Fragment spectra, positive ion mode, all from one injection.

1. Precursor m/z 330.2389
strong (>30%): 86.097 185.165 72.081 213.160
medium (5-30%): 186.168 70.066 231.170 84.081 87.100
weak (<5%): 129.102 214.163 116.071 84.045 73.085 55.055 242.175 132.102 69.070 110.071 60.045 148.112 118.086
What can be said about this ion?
Ion C16H32N3O4+, likely [M+H]+ of C16H31N3O4; structure open. tR 118 s.
Possible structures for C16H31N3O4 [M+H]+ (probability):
11% Leu-Val-Val, CC(C)CC(N)C(=O)NC(C(=O)NC(C(=O)O)C(C)C)C(C)C
5% Ile-Val-Val, CCC(C)C(N)C(=O)NC(C(=O)NC(C(=O)O)C(C)C)C(C)C
5% Val-Ile-Val, CCC(C)C(NC(=O)C(N)C(C)C)C(=O)NC(C(=O)O)C(C)C
3% Val-Leu-Val, CC(C)CC(NC(=O)C(N)C(C)C)C(=O)NC(C(=O)O)C(C)C
76% something else
Fragment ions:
70.066 C4H8N+
72.081 C4H10N+
84.081 C5H10N+
86.097 C5H12N+
116.071 C5H10NO2+
129.102 C6H13N2O+
185.165 C10H21N2O+ loss of C6H11NO3
213.160 C11H21N2O2+ loss of C5H11NO2
231.170 C11H23N2O3+ loss of C5H9NO

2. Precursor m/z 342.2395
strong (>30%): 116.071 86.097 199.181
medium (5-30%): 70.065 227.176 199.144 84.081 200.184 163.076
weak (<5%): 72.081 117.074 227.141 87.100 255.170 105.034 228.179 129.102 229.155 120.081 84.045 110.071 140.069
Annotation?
Tentatively Ile-Ile-Pro, CCC(C)C(N)C(=O)NC(C(=O)N1CCCC1C(=O)O)C(C)CC or a related isomer (C17H31N3O4, [M+H]+). Likely class: Carboxylic acids and derivatives. tR 129 s.
Possible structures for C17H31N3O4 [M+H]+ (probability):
25% Ile-Ile-Pro, CCC(C)C(N)C(=O)NC(C(=O)N1CCCC1C(=O)O)C(C)CC
8% Ile-Leu-Pro, CCC(C)C(N)C(=O)NC(CC(C)C)C(=O)N1CCCC1C(=O)O
5% Leu-Ile-Pro, CCC(C)C(NC(=O)C(N)CC(C)C)C(=O)N1CCCC1C(=O)O
5% Leu-Leu-Pro, CC(C)CC(N)C(=O)NC(CC(C)C)C(=O)N1CCCC1C(=O)O
57% something else
Fragment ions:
70.065 C4H8N+
72.081 C4H10N+
84.081 C5H10N+
86.097 C5H12N+
116.071 C5H10NO2+
163.076 C10H11O2+ loss of C7H21N3O2
199.144 C10H19N2O2+ loss of C7H13NO2
199.181 C11H23N2O+ loss of C6H9NO3
227.141 C11H19N2O3+ loss of C6H13NO
227.176 C12H23N2O2+ loss of C5H9NO2

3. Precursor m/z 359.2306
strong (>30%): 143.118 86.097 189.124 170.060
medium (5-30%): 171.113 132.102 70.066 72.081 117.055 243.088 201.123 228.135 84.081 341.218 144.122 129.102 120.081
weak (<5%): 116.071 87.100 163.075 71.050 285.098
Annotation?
Ion C16H31N4O5+, likely [M+H]+ of C16H30N4O5; structure open. This scan alone may not settle the call. tR 144 s.
Fragment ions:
70.066 C4H8N+
72.081 C4H10N+
84.081 C5H10N+
86.097 C5H12N+
116.071 C5H10NO2+
117.055 C5H9O3+
120.081 C8H10N+
129.102 C6H13N2O+
132.102 C6H14NO2+
143.118 C7H15N2O+
163.075 C10H11O2+ loss of C6H20N4O3
170.060 C11H8NO+ loss of C5H23N3O4
171.113 C8H15N2O2+ loss of C8H16N2O3
189.124 C8H17N2O3+ loss of C8H14N2O2
201.123 C9H17N2O3+ loss of C7H14N2O2
228.135 C10H18N3O3+ loss of C6H13NO2
341.218 C16H29N4O4+ loss of H2O

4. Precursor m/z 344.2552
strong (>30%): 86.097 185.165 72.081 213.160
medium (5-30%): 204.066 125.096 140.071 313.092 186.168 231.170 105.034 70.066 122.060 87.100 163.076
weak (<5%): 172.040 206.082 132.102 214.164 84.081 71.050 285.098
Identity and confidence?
Tentatively Val-Leu-Ile, CCC(C)C(NC(=O)C(CC(C)C)NC(=O)C(N)C(C)C)C(=O)O or a related isomer (C17H33N3O4, [M+H]+). Likely class: Polypeptides. tR 150 s.
Possible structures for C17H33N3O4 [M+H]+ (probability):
6% Val-Ile-Ile, CCC(C)C(NC(=O)C(NC(=O)C(N)C(C)C)C(C)CC)C(=O)O
4% Val-Ile-Leu, CCC(C)C(NC(=O)C(N)C(C)C)C(=O)NC(CC(C)C)C(=O)O
3% Val-Leu-Ile, CCC(C)C(NC(=O)C(CC(C)C)NC(=O)C(N)C(C)C)C(=O)O
87% something else
Fragment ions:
70.066 C4H8N+
72.081 C4H10N+
84.081 C5H10N+
86.097 C5H12N+
105.034 C7H5O+
122.060 C7H8NO+
125.096 C8H13O+
132.102 C6H14NO2+
140.071 C7H10NO2+
163.076 C10H11O2+ loss of C7H23N3O2
185.165 C10H21N2O+ loss of C7H13NO3
213.160 C11H21N2O2+ loss of C6H13NO2
231.170 C11H23N2O3+ loss of C6H11NO

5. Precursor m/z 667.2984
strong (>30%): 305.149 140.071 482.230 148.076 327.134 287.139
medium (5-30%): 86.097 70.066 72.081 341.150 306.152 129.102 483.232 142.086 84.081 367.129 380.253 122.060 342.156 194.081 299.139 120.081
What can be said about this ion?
Ion C34H43N4O10+, likely [M+H]+ of C34H42N4O10; structure open. tR 154 s.
Possible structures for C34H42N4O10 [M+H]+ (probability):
7% COC(=O)C1C(=O)c2c([nH]c(CC3NC(=O)C(C)=C3CCO)c2C)C1c1[nH]c(CC2NC(=O)C(C(O)CO)=C2C)c(C)c1CCC(=O)O (in silico)
3% Cc1c(C=O)[nH]c(Cc2[nH]c3c(c2C)C(=O)C(C(=O)O)C3c2[nH]c(CC3NC(=O)C(C(O)CO)C3C)c(C)c2CCC(=O)O)c1CCO (in silico)
90% something else
Fragment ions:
70.066 C4H8N+
72.081 C4H10N+
84.081 C5H10N+
86.097 C5H12N+
120.081 C8H10N+
122.060 C7H8NO+
129.102 C6H13N2O+
140.071 C7H10NO2+
142.086 C7H12NO2+
148.076 C9H10NO+
194.081 C10H12NO3+
287.139 C16H19N2O3+
299.139 C17H19N2O3+
305.149 C16H21N2O4+
327.134 C18H19N2O4+
341.150 C19H21N2O4+
342.156 C16H24NO7+
367.129 C20H19N2O5+
380.253 C20H34N3O4+
482.230 C26H32N3O6+ loss of C8H11NO4

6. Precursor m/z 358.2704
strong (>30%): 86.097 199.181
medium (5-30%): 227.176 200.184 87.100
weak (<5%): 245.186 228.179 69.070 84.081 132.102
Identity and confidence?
Ion C18H36N3O4+, likely [M+H]+ of C18H35N3O4; structure open. tR 154 s.
Possible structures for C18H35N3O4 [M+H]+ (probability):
15% Leu-leu-leu, CC(C)CC(N)C(=O)NC(CC(C)C)C(=O)NC(CC(C)C)C(=O)O
4% Ile-Ile-Ile, CCC(C)C(N)C(=O)NC(C(=O)NC(C(=O)O)C(C)CC)C(C)CC
81% something else
Fragment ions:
86.097 C5H12N+
199.181 C11H23N2O+ loss of C7H13NO3
227.176 C12H23N2O2+ loss of C6H13NO2
245.186 C12H25N2O3+ loss of C6H11NO

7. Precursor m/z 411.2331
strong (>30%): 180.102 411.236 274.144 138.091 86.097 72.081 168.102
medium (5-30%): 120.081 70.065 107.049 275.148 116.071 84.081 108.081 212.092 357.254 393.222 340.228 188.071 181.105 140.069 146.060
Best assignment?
Fragments with one fitting formula: 120.081 C8H10N+, 116.071 C5H10NO2+, 108.081 C7H10N+, 86.097 C5H12N+, 84.081 C5H10N+, 72.081 C4H10N+, 70.065 C4H8N+. No confident formula. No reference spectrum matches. tR 157 s.

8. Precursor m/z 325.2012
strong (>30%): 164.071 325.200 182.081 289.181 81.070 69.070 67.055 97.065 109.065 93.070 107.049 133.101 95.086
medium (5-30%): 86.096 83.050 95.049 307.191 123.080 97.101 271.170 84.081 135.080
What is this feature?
Precursor loses H2O to 307.191, 2 H2O to 289.181, 3 H2O to 271.170. Fragments with one fitting formula: 133.101 C10H13+, 97.101 C7H13+, 95.086 C7H11+, 93.070 C7H9+, 86.096 C5H12N+, 84.081 C5H10N+, 81.070 C6H9+, 69.070 C5H9+, 67.055 C5H7+. No confident formula. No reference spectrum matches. tR 160 s.

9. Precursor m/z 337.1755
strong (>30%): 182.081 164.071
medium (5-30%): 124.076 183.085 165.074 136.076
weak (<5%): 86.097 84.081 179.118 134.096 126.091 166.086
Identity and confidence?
Ion C17H25N2O5+, likely [M+H]+ of C17H24N2O5; structure open. This scan alone may not settle the call. tR 161 s.
Fragment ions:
124.076 C7H10NO+
136.076 C8H10NO+
164.071 C9H10NO2+ loss of C8H15NO3
182.081 C9H12NO3+ loss of C8H13NO2

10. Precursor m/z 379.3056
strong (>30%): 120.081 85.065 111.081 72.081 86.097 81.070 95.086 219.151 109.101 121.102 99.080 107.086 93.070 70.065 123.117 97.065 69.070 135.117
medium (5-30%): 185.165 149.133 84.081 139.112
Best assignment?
Fragments with one fitting formula: 149.133 C11H17+, 135.117 C10H15+, 123.117 C9H15+, 121.102 C9H13+, 120.081 C8H10N+, 109.101 C8H13+, 107.086 C8H11+, 95.086 C7H11+, 93.070 C7H9+, 86.097 C5H12N+, 84.081 C5H10N+, 81.070 C6H9+, 72.081 C4H10N+, 70.065 C4H8N+, 69.070 C5H9+. Tentative formulas, best first: C21H39N4O2+ 0.12. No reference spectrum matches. tR 162 s.

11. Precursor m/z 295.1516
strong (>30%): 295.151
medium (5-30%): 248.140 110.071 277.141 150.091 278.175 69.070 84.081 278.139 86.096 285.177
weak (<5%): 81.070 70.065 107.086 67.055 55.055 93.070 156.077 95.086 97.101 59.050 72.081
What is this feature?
Precursor loses H2O to 277.141. Fragments with one fitting formula: 107.086 C8H11+, 97.101 C7H13+, 95.086 C7H11+, 93.070 C7H9+, 86.096 C5H12N+, 84.081 C5H10N+, 81.070 C6H9+, 72.081 C4H10N+, 70.065 C4H8N+, 69.070 C5H9+, 67.055 C5H7+, 59.050 C3H7O+, 55.055 C4H7+. No confident formula. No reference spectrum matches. tR 164 s.

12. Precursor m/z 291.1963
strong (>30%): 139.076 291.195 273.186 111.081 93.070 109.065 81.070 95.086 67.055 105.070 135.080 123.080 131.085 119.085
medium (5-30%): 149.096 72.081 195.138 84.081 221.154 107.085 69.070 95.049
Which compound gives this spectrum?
Precursor loses H2O to 273.186. Fragments with one fitting formula: 131.085 C10H11+, 119.085 C9H11+, 107.085 C8H11+, 105.070 C8H9+, 95.086 C7H11+, 93.070 C7H9+, 84.081 C5H10N+, 81.070 C6H9+, 72.081 C4H10N+, 69.070 C5H9+, 67.055 C5H7+. No confident formula. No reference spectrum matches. tR 168 s.

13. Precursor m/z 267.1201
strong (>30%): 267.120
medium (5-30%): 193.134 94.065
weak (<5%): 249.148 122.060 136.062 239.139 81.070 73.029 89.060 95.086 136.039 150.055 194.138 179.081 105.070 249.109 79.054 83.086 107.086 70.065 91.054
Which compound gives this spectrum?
Best ion formula, uncertain: C12H20NaO5+. The call may need more than this one scan. tR 170 s.

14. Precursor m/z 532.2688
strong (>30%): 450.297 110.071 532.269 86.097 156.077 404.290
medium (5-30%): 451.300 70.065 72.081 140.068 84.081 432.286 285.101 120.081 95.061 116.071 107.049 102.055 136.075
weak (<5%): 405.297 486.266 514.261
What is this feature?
Fragments with one fitting formula: 120.081 C8H10N+, 116.071 C5H10NO2+, 102.055 C4H8NO2+, 95.061 C5H7N2+, 86.097 C5H12N+, 84.081 C5H10N+, 72.081 C4H10N+, 70.065 C4H8N+. No confident formula. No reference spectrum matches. tR 170 s.

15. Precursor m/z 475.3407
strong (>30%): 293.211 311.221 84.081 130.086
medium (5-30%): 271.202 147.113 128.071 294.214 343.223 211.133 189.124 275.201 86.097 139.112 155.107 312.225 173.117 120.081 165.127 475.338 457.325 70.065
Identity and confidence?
Best ion formula, uncertain: C24H47N2O7+. tR 173 s.
Fragment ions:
70.065 C4H8N+
84.081 C5H10N+
86.097 C5H12N+
120.081 C8H10N+
128.071 C6H10NO2+
130.086 C6H12NO2+
139.112 C9H15O+
147.113 C6H15N2O2+
155.107 C9H15O2+
165.127 C11H17O+
173.117 C9H17O3+
189.124 C8H17N2O3+
211.133 C12H19O3+
271.202 C14H27N2O3+
311.221 C18H31O4+ loss of C6H16N2O3
343.223 C17H31N2O5+ loss of C7H16O2
457.325 C24H45N2O6+ loss of H2O
475.338 precursor

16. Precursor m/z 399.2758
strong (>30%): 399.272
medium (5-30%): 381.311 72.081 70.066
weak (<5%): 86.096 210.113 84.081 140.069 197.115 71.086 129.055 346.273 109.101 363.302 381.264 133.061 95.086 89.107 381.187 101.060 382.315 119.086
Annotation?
Precursor loses H2O to 381.264. Fragments with one fitting formula: 119.086 C9H11+, 109.101 C8H13+, 95.086 C7H11+, 89.107 C4H13N2+, 86.096 C5H12N+, 84.081 C5H10N+, 72.081 C4H10N+, 71.086 C5H11+, 70.066 C4H8N+. No confident formula. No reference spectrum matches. tR 174 s.

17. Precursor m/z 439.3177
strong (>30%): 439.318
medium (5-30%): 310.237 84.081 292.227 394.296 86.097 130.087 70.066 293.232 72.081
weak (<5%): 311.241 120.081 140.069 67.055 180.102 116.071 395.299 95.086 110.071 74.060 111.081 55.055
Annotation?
Best ion formula, uncertain: C24H43N2O5+. This scan alone may not settle the call. tR 175 s.
Fragment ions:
55.055 C4H7+
67.055 C5H7+
70.066 C4H8N+
72.081 C4H10N+
74.060 C3H8NO+
84.081 C5H10N+
86.097 C5H12N+
95.086 C7H11+
111.081 C7H11O+
116.071 C5H10NO2+
120.081 C8H10N+
130.087 C6H12NO2+
180.102 C10H14NO2+
292.227 C18H30NO2+ loss of C6H13NO3
310.237 C18H32NO3+ loss of C6H11NO2
394.296 C23H40NO4+ loss of CH3NO
439.318 precursor

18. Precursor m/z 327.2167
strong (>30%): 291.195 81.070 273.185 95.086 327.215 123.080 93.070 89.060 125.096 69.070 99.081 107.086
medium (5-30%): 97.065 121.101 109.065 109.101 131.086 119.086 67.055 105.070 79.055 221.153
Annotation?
Precursor loses 2 H2O to 291.195, 3 H2O to 273.185. Fragments with one fitting formula: 121.101 C9H13+, 119.086 C9H11+, 109.101 C8H13+, 107.086 C8H11+, 105.070 C8H9+, 95.086 C7H11+, 93.070 C7H9+, 89.060 C4H9O2+, 81.070 C6H9+, 79.055 C6H7+, 69.070 C5H9+, 67.055 C5H7+. No confident formula. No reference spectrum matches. tR 182 s.

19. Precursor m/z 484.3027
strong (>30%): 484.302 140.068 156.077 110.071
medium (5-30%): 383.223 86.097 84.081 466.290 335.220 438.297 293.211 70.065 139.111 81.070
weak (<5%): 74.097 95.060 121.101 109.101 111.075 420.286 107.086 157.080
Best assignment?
Ion C24H42N3O7+, likely [M+H]+ of C24H41N3O7; structure open. Likely class: Carboxylic acids and derivatives. This scan alone may not settle the call. tR 182 s.
Fragment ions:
70.065 C4H8N+
74.097 C4H12N+
81.070 C6H9+
84.081 C5H10N+
86.097 C5H12N+
110.071 C5H8N3+
139.111 C9H15O+
156.077 C6H10N3O2+
293.211 C18H29O3+ loss of C6H13N3O4
335.220 C15H31N2O6+ loss of C9H11NO
383.223 C22H29N3O3+•
438.297 C23H40N3O5+ loss of CH2O2
466.290 C24H40N3O6+ loss of H2O
484.302 precursor

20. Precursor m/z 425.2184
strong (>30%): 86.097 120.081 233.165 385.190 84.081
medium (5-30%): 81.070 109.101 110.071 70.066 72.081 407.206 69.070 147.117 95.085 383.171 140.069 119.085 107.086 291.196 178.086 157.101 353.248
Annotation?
Precursor loses C3H6 to 383.171. Tentative formulas, best first: C23H29N4O4+ 0.64. If right, neutral C23H28N4O4, [M+H]+. Under C23H29N4O4+: fragments: 407.206 C23H27N4O3+, 383.171 C20H23N4O4+, 233.165 C14H21N2O+, 178.086 C10H12NO2+, 157.101 C12H13+, 147.117 C11H15+, 120.081 C8H10N+, 119.085 C9H11+, 110.071 C5H8N3+, 109.101 C8H13+, 107.086 C8H11+, 95.085 C7H11+, 86.097 C5H12N+, 84.081 C5H10N+, 81.070 C6H9+, 72.081 C4H10N+, 70.066 C4H8N+, 69.070 C5H9+. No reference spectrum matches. tR 183 s.

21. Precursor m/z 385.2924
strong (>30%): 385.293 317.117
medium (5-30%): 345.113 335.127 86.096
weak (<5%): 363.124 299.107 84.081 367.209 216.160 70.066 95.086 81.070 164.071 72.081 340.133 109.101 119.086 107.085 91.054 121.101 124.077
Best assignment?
Fragments with one fitting formula: 86.096 C5H12N+, 84.081 C5H10N+. No confident formula. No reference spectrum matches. tR 184 s.

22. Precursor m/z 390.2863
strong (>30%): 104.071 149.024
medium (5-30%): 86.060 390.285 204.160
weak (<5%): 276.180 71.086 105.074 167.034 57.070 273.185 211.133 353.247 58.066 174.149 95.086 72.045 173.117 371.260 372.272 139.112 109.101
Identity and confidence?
Fragments with one fitting formula: 104.071 C4H10NO2+, 86.060 C4H8NO+. No confident formula. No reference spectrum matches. tR 185 s.

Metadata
Organism or sample type: Mus musculus
Instrument: Q Exactive
Preparation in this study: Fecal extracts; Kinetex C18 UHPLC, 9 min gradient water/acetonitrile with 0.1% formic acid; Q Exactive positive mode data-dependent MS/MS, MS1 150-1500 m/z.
Strain: C57BL/6N
Material: feces
Method: C18 UHPLC, Q Exactive, positive mode
Data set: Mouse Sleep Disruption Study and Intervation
